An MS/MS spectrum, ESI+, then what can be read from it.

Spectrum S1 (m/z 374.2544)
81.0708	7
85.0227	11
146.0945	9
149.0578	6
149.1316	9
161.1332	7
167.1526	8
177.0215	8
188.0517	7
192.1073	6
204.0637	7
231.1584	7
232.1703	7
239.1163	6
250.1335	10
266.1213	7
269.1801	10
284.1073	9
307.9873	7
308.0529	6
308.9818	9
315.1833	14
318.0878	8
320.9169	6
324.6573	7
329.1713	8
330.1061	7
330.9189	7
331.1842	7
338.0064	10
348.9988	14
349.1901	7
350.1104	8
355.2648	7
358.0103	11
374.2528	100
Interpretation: Best ion formula, uncertain: C19H36NO6+. A better scan would help confirm this. Eluted at 213 s.

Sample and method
Source: Homo sapiens
Acquired on: impact
Sample metadata: material: feces; clinical group: healthy; method: C18 reverse phase, ESI positive, Maxis Impact HD; extract: ethanol-water (9:1); time: day 2
Study: Malawi Legume Study
Tags: Stool, metabolomics
Accession: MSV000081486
